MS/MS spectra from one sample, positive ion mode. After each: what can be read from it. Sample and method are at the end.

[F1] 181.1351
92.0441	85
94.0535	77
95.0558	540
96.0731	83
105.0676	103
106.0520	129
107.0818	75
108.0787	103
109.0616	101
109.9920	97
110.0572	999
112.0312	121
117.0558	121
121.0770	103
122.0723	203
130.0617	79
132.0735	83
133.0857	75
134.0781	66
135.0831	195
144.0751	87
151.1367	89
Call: No confident formula. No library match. RT 577 s.

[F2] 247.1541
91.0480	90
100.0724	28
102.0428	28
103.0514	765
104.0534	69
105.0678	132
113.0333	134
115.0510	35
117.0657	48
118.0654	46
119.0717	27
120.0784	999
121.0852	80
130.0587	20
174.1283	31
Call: Fragments with one fitting formula: 121.0852 C5H13O3+. No confident formula. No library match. RT 606 s.

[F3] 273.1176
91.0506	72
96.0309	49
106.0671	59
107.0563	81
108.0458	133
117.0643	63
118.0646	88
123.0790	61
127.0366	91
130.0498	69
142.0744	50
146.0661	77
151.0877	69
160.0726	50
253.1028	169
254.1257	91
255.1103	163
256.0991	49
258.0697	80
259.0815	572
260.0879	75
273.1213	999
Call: Fragments with one fitting formula: 130.0498 C5H8NO3+, 118.0646 C8H8N+. No confident formula. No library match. RT 589 s.

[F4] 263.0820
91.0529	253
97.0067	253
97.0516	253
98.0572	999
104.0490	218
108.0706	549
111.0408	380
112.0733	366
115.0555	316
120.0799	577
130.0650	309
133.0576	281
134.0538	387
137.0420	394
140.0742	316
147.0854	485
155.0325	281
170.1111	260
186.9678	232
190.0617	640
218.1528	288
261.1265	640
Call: Fragments with one fitting formula: 130.0650 C9H8N+, 120.0799 C8H10N+, 104.0490 C7H6N+. No confident formula. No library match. RT 625 s.

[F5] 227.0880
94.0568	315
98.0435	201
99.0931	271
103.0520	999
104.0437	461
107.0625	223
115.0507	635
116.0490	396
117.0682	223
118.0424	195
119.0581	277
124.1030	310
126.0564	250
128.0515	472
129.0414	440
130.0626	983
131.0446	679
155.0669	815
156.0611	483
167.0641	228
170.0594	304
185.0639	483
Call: Losses from the precursor: C5H7NO3 to 98.0435. Fragments with one fitting formula: 116.0490 C8H6N+. No confident formula. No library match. RT 595 s.

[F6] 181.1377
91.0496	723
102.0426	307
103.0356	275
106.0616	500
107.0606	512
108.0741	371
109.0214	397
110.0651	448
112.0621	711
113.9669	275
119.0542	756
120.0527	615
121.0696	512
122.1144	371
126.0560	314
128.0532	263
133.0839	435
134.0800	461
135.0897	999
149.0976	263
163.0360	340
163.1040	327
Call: No confident formula. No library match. RT 573 s.

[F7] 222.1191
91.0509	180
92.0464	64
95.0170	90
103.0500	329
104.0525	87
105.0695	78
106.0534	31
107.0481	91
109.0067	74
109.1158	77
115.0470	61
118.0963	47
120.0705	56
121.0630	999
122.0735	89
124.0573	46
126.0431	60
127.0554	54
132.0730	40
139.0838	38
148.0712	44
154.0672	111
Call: Fragments with one fitting formula: 103.0500 C3H7N2O2+. No confident formula. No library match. RT 598 s.

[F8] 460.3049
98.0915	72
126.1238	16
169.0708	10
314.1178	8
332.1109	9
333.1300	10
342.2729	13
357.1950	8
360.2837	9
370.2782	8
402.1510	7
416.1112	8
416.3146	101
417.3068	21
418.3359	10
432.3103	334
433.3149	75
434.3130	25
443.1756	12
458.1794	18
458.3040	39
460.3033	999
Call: Formula candidates: C27H42NO5+ (score 0.36, explains 30%). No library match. RT 638 s.

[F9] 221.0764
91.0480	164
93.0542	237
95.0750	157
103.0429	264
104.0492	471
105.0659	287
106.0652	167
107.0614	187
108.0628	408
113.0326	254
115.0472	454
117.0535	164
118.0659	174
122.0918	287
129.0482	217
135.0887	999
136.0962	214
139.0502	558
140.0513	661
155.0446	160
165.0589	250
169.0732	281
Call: Fragments with one fitting formula: 155.0446 C6H7N2O3+, 117.0535 C5H9O3+, 106.0652 C7H8N+, 93.0542 C3H9O3+. No confident formula. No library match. RT 583 s.

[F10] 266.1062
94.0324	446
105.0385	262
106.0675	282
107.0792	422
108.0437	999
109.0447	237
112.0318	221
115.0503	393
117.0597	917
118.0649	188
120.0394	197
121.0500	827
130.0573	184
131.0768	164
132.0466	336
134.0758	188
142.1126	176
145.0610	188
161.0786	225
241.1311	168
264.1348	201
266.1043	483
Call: No confident formula. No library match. RT 619 s.

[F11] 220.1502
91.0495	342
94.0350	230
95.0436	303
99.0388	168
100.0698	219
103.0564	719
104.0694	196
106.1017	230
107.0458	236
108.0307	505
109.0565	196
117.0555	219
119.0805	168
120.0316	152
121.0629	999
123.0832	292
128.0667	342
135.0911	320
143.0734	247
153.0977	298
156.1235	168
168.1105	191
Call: No confident formula. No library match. RT 592 s.

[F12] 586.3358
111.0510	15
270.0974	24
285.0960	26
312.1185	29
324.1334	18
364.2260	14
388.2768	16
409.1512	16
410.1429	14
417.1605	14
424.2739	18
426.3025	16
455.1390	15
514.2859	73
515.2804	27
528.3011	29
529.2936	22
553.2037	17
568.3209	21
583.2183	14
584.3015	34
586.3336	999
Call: Losses from the precursor: H2O to 568.3209. No confident formula. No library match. RT 572 s.

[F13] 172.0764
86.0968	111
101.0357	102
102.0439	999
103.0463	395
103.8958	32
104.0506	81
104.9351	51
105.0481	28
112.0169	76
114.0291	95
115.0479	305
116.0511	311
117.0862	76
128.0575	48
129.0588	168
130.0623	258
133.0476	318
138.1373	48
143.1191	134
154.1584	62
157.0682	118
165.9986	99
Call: No confident formula. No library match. RT 612 s.

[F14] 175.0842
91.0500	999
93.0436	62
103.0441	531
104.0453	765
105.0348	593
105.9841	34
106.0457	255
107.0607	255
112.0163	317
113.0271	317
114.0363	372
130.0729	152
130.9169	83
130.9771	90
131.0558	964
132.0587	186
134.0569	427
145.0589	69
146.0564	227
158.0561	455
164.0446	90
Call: Losses from the precursor: NH3 to 158.0561. Fragments with one fitting formula: 93.0436 C5H5N2+. No confident formula. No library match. RT 578 s.

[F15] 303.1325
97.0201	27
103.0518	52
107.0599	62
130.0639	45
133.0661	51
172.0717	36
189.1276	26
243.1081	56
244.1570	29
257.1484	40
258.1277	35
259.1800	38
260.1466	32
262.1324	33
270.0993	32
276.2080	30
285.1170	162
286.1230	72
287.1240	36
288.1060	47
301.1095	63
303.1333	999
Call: Fragments with one fitting formula: 130.0639 C9H8N+, 107.0599 C6H7N2+. No confident formula. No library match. RT 604 s.

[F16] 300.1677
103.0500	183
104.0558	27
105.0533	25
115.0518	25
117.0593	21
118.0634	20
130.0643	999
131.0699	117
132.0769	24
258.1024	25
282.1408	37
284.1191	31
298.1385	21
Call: Fragments with one fitting formula: 130.0643 C9H8N+, 103.0500 C3H7N2O2+. Formula candidates: C12H22N5O4+ (score 0.24, explains 55%). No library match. RT 642 s.

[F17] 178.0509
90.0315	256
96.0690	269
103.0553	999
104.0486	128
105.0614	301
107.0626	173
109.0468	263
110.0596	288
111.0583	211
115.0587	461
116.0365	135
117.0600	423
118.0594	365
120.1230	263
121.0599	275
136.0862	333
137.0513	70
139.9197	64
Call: Losses from the precursor: C2H2O3 to 104.0486. Fragments with one fitting formula: 104.0486 C7H6N+. No confident formula. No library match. RT 604 s.

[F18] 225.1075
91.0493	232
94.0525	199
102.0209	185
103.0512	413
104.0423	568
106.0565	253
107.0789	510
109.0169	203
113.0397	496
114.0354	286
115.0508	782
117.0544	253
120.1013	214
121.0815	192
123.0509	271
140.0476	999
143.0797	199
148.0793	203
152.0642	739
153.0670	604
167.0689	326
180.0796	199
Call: Fragments with one fitting formula: 120.1013 C5H14NO2+, 117.0544 C5H9O3+. No confident formula. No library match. RT 634 s.

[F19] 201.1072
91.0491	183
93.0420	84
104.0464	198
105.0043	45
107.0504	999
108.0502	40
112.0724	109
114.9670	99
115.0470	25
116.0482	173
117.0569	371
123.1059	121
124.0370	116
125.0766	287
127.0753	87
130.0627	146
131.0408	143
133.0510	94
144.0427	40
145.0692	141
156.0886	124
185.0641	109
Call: No confident formula. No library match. RT 595 s.

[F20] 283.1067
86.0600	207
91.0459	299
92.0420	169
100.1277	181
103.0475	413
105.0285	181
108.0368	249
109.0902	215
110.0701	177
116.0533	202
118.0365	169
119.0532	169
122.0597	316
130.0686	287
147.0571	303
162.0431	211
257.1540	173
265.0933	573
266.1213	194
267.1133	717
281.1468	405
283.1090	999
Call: Fragments with one fitting formula: 122.0597 C7H8NO+, 110.0701 C5H8N3+, 86.0600 C4H8NO+. No confident formula. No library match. RT 619 s.

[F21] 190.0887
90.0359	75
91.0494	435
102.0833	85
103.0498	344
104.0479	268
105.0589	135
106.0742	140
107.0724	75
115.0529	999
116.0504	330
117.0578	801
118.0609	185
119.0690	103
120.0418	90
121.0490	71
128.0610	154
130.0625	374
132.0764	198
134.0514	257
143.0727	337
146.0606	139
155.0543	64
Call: No confident formula. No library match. RT 581 s.

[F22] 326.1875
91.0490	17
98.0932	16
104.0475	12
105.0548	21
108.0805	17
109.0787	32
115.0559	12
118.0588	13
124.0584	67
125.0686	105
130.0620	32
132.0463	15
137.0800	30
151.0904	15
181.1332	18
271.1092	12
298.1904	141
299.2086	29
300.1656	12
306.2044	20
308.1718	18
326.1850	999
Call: Losses from the precursor: CO to 298.1904. Fragments with one fitting formula: 108.0805 C7H10N+, 105.0548 C4H9O3+. No confident formula. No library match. RT 621 s.

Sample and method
Organism: Microbacteriaceae
Instrument: micrOTOF-Q II
Setting: marine, Antarctica
Method: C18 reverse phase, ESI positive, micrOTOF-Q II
Insecticidal activity class: C
Material: bacterial culture extract
Medium: A1 liquid medium
Extract: ethyl acetate
Dataset: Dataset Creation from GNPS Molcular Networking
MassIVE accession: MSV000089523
